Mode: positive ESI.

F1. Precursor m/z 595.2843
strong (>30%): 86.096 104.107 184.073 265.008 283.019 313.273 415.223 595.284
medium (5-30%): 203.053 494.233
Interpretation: By mass alone: 104.107 C5H14NO+, 86.096 C5H12N+. Commonly read as 104.107 (choline), though other structures fit. Elutes at 6.1 min.

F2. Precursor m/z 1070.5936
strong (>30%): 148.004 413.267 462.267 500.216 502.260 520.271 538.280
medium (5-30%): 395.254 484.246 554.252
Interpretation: Ion formula C52H93N3NaO14S2+; adduct and structure open. This ion alone may not settle the call. Confidence 0.94. Elutes at 4.2 min.

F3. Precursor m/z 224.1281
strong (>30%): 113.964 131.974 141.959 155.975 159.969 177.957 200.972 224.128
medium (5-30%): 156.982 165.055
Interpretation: Best ion formula, uncertain: C12H18NO3+. This spectrum alone may not be enough to confirm it. Much of the strong signal is not assigned to this ion. Elutes at 3.6 min.

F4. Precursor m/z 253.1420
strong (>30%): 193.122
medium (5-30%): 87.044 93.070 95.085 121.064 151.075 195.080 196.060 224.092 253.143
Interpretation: By mass alone: 121.064 C8H9O+, 95.085 C7H11+, 93.070 C7H9+, 87.044 C4H7O2+. Elutes at 5.0 min.

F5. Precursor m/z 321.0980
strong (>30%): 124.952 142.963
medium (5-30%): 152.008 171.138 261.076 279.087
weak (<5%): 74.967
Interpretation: Neutral losses: C2H2O to 279.087. Elutes at 5.2 min.

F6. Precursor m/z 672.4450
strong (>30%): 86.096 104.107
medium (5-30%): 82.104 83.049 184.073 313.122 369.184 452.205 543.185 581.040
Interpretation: Ranked ion formulas (unconfirmed): C32H67NO11P+, score 0.44; C37H63NNaO8+, score 0.18; C39H62NO8+, score 0.15. By mass alone: 104.107 C5H14NO+, 86.096 C5H12N+, 83.049 C5H7O+. Commonly read as 104.107 (choline), though other structures fit. Elutes at 7.0 min.

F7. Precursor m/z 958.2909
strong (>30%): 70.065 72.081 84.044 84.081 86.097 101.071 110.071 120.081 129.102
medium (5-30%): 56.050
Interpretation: By mass alone: 129.102 C6H13N2O+, 120.081 C8H10N+, 110.071 C5H8N3+, 101.071 C4H9N2O+, 86.097 C5H12N+, 84.081 C5H10N+, 84.044 C4H6NO+, 72.081 C4H10N+, 70.065 C4H8N+, 56.050 C3H6N+. Commonly read as 120.081 (phenylalanine immonium), 110.071 (histidine immonium), 84.081 (lysine or pipecolate immonium), though other structures fit. Elutes at 5.9 min.

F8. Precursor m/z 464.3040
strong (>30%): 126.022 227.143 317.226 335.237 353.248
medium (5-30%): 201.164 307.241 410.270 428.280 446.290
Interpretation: No annotation. Elutes at 4.2 min.

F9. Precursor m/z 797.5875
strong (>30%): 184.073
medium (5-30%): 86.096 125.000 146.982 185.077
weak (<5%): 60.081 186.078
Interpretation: Best ion formula, uncertain: C45H83NO8P+. Elutes at 6.8 min.

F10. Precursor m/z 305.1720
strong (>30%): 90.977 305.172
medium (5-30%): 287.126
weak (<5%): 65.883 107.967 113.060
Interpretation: Best ion formula, uncertain: C16H26NaO4+. This ion alone may not settle the call. Elutes at 4.4 min.

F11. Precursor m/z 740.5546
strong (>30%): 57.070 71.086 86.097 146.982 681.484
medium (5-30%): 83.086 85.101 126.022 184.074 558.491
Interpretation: Likely the lipid PC O-32:1 (C40H80NO7P, [M+Na]+). Confidence 0.88. Elutes at 7.9 min.
Assigned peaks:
681.484 C37H71NaO7P+ loss of C3H9N
146.982 C2H5NaO4P+
86.097 C5H12N+
85.101 C6H13+
83.086 C6H11+
71.086 C5H11+
57.070 C4H9+

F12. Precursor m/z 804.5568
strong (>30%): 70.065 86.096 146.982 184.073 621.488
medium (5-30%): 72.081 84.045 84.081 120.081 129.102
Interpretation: By mass alone: 129.102 C6H13N2O+, 120.081 C8H10N+, 86.096 C5H12N+, 84.081 C5H10N+, 84.045 C4H6NO+, 72.081 C4H10N+, 70.065 C4H8N+. Commonly read as 84.045 (glutamate or glutamine fragment), 70.065 (proline immonium), though other structures fit. Elutes at 5.5 min.

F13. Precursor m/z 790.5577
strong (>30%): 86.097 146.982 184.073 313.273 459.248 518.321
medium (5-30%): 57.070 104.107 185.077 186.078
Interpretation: Best ion formula, uncertain: C42H81NO10P+. This spectrum alone may not be enough to confirm it. Confidence 0.62. Elutes at 6.1 min.
Assigned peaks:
313.273 C19H37O3+
184.073 C5H15NO4P+
104.107 C5H14NO+
86.097 C5H12N+
57.070 C4H9+

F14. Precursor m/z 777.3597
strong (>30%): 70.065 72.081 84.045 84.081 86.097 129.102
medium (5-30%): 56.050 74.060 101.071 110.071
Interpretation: By mass alone: 129.102 C6H13N2O+, 110.071 C5H8N3+, 101.071 C4H9N2O+, 86.097 C5H12N+, 84.081 C5H10N+, 84.045 C4H6NO+, 74.060 C3H8NO+, 72.081 C4H10N+, 70.065 C4H8N+, 56.050 C3H6N+. Commonly read as 110.071 (histidine immonium), 84.081 (lysine or pipecolate immonium), 84.045 (glutamate or glutamine fragment), though other structures fit. Elutes at 5.2 min.

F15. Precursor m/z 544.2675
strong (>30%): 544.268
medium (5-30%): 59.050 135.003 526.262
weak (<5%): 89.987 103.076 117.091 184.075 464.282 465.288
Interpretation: By mass alone: 117.091 C6H13O2+, 103.076 C5H11O2+, 59.050 C3H7O+. Elutes at 4.6 min.

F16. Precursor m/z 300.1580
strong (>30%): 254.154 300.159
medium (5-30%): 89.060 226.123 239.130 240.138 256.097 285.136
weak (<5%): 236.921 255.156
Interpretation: Best ion formula, uncertain: C18H22NO3+. This scan alone may not settle the call. Confidence 0.70. Elutes at 5.6 min.
Assigned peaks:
300.159 precursor
285.136 C17H19NO3+•
256.097 C15H14NO3+ loss of C3H8
254.154 C17H20NO+ loss of CH2O2
240.138 C16H18NO+ loss of C2H4O2
239.130 C16H17NO+•
226.123 C15H16NO+ loss of C3H6O2

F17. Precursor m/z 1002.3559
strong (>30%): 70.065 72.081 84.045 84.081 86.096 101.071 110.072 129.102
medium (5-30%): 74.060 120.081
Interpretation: By mass alone: 129.102 C6H13N2O+, 120.081 C8H10N+, 110.072 C5H8N3+, 101.071 C4H9N2O+, 86.096 C5H12N+, 84.081 C5H10N+, 84.045 C4H6NO+, 74.060 C3H8NO+, 72.081 C4H10N+, 70.065 C4H8N+. Commonly read as 120.081 (phenylalanine immonium), 110.072 (histidine immonium), 86.096 (leucine or isoleucine immonium), though other structures fit. Elutes at 5.9 min.

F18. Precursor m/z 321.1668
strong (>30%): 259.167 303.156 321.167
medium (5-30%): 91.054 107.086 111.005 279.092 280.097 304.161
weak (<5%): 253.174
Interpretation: Best ion formula, uncertain: C16H26NaO5+. Confidence 0.82. Elutes at 4.8 min.
Assigned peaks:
321.167 precursor
303.156 C16H24NaO4+ loss of H2O
259.167 C15H24NaO2+ loss of CH2O3
111.005 C3H4NaO3+
107.086 C8H11+
91.054 C7H7+

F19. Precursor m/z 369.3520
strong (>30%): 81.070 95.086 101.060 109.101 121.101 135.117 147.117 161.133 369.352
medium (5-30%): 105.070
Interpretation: Tentatively 5-beta-cholestan-3-beta,6-beta-diol, CC(C)CCCC(C)C1CCC2C3CC(O)C4CC(O)CCC4(C)C3CCC12C or a related isomer (C27H48O2, [M+H-2H2O]+). Confidence 0.68. Elutes at 4.3 min.
Assigned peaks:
369.352 precursor
161.133 C12H17+
147.117 C11H15+
135.117 C10H15+
121.101 C9H13+
109.101 C8H13+
105.070 C8H9+
95.086 C7H11+
81.070 C6H9+

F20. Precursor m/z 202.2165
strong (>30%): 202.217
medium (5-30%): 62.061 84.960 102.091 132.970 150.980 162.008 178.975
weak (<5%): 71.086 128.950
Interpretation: C12H28NO+; most likely C12H27NO as [M+H]+. No structure assigned. Elutes at 4.4 min.

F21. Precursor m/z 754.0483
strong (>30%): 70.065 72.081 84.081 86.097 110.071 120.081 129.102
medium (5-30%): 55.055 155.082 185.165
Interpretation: By mass alone: 155.082 C7H11N2O2+, 129.102 C6H13N2O+, 120.081 C8H10N+, 110.071 C5H8N3+, 86.097 C5H12N+, 84.081 C5H10N+, 72.081 C4H10N+, 70.065 C4H8N+, 55.055 C4H7+. Commonly read as 120.081 (phenylalanine immonium), 110.071 (histidine immonium), 86.097 (leucine or isoleucine immonium), though other structures fit. Elutes at 4.5 min.

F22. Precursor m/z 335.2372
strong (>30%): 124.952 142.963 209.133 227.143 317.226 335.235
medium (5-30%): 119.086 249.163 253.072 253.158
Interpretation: Best ion formula, uncertain: C24H31O+. This scan alone may not settle the call. Confidence 0.69. Elutes at 4.6 min.
Assigned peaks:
335.235 precursor
317.226 C24H29+ loss of H2O
253.158 C18H21O+ loss of C6H10
249.163 C19H21+ loss of C5H10O
227.143 C16H19O+
209.133 C16H17+
119.086 C9H11+

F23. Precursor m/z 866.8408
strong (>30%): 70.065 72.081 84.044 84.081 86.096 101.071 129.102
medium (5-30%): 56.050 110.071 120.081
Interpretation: By mass alone: 129.102 C6H13N2O+, 120.081 C8H10N+, 110.071 C5H8N3+, 101.071 C4H9N2O+, 86.096 C5H12N+, 84.081 C5H10N+, 84.044 C4H6NO+, 72.081 C4H10N+, 70.065 C4H8N+, 56.050 C3H6N+. Commonly read as 120.081 (phenylalanine immonium), 110.071 (histidine immonium), 86.096 (leucine or isoleucine immonium), though other structures fit. Elutes at 5.2 min.

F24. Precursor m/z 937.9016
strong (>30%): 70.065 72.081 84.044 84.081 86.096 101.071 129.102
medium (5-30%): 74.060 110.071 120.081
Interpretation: By mass alone: 129.102 C6H13N2O+, 120.081 C8H10N+, 110.071 C5H8N3+, 101.071 C4H9N2O+, 86.096 C5H12N+, 84.081 C5H10N+, 84.044 C4H6NO+, 74.060 C3H8NO+, 72.081 C4H10N+, 70.065 C4H8N+. Commonly read as 120.081 (phenylalanine immonium), 110.071 (histidine immonium), 86.096 (leucine or isoleucine immonium), though other structures fit. Elutes at 5.2 min.

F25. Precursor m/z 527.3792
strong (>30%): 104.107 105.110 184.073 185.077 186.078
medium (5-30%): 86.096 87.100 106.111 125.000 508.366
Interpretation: By mass alone: 104.107 C5H14NO+, 86.096 C5H12N+. Commonly read as 104.107 (choline), though other structures fit. Elutes at 6.9 min.

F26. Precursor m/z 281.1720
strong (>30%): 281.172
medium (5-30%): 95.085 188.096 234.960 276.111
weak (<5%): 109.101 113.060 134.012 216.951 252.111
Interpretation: Ion formula C14H26NaO4+; adduct and structure open. This ion alone may not settle the call. Elutes at 3.9 min.

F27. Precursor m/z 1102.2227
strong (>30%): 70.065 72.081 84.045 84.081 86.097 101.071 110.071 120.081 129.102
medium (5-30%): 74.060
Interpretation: By mass alone: 129.102 C6H13N2O+, 120.081 C8H10N+, 110.071 C5H8N3+, 101.071 C4H9N2O+, 86.097 C5H12N+, 84.081 C5H10N+, 84.045 C4H6NO+, 74.060 C3H8NO+, 72.081 C4H10N+, 70.065 C4H8N+. Commonly read as 120.081 (phenylalanine immonium), 110.071 (histidine immonium), 86.097 (leucine or isoleucine immonium), though other structures fit. Elutes at 5.5 min.

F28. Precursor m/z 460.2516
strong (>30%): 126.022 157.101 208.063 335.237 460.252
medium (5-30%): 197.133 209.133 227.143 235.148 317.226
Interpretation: Best ion formula, uncertain: C26H38NO4S+. Confidence 0.52. Elutes at 4.1 min.
Ranked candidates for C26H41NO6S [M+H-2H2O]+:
CC(CCC(=O)NCCS(=O)(=O)O)C1CCC2C3C(=O)CC4CC(O)CCC4(C)C3C=CC12C (in silico) (0.12)
not listed (0.88)
Assigned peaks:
460.252 precursor
335.237 C24H31O+
317.226 C24H29+
235.148 C18H19+
227.143 C16H19O+
209.133 C16H17+
208.063 C7H14NO4S+
197.133 C15H17+
157.101 C12H13+
126.022 C2H8NO3S+

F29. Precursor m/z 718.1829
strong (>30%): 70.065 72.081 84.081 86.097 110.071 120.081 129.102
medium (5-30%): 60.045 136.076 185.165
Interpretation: By mass alone: 136.076 C8H10NO+, 129.102 C6H13N2O+, 120.081 C8H10N+, 110.071 C5H8N3+, 86.097 C5H12N+, 84.081 C5H10N+, 72.081 C4H10N+, 70.065 C4H8N+, 60.045 C2H6NO+. Commonly read as 120.081 (phenylalanine immonium), 110.071 (histidine immonium), 86.097 (leucine or isoleucine immonium), though other structures fit. Elutes at 4.4 min.

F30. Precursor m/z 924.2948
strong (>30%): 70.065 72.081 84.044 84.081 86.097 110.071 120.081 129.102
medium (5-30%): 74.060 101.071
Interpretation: By mass alone: 129.102 C6H13N2O+, 120.081 C8H10N+, 110.071 C5H8N3+, 101.071 C4H9N2O+, 86.097 C5H12N+, 84.081 C5H10N+, 84.044 C4H6NO+, 74.060 C3H8NO+, 72.081 C4H10N+, 70.065 C4H8N+. Commonly read as 120.081 (phenylalanine immonium), 110.071 (histidine immonium), 86.097 (leucine or isoleucine immonium), though other structures fit. Elutes at 5.4 min.

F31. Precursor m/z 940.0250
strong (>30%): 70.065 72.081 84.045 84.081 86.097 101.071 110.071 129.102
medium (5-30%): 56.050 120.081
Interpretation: By mass alone: 129.102 C6H13N2O+, 120.081 C8H10N+, 110.071 C5H8N3+, 101.071 C4H9N2O+, 86.097 C5H12N+, 84.081 C5H10N+, 84.045 C4H6NO+, 72.081 C4H10N+, 70.065 C4H8N+, 56.050 C3H6N+. Commonly read as 120.081 (phenylalanine immonium), 110.071 (histidine immonium), 84.081 (lysine or pipecolate immonium), though other structures fit. Elutes at 5.6 min.

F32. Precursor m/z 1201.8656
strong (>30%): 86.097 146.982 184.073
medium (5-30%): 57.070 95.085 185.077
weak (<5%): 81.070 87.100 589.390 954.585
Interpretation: By mass alone: 95.085 C7H11+, 86.097 C5H12N+, 57.070 C4H9+. Elutes at 7.7 min.

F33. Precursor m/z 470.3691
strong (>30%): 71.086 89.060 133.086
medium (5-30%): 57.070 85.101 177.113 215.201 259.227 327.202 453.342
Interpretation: Tentatively CCCCCCCCCOCCOCCOCCOCCOCCOCCOCCO or a related isomer (C23H48O8, [M+NH4]+). Class: Organooxygen compounds. Confidence 0.52. Elutes at 5.9 min.
Ranked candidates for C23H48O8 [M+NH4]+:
CCCCCCCCCOCCOCCOCCOCCOCCOCCOCCO (0.41)
CCC(C)CCCCCOCCOCCOCCOCCOCCOCCOCCO (in silico) (0.03)
CC(C)CCCCCCOCCOCCOCCOCCOCCOCCOCCO (in silico) (0.03)
not listed (0.53)
Assigned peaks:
453.342 C23H49O8+ loss of NH3
327.202 C14H31O8+
215.201 C13H27O2+
177.113 C8H17O4+
133.086 C6H13O3+
89.060 C4H9O2+
85.101 C6H13+
71.086 C5H11+
57.070 C4H9+

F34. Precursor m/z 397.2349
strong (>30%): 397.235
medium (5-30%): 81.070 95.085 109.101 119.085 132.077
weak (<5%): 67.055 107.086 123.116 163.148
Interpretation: Best ion formula, uncertain: C23H34NaO4+. Confidence 0.51. Elutes at 6.8 min.
Assigned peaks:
397.235 precursor
163.148 C12H19+
123.116 C9H15+
119.085 C9H11+
109.101 C8H13+
107.086 C8H11+
95.085 C7H11+
81.070 C6H9+
67.055 C5H7+
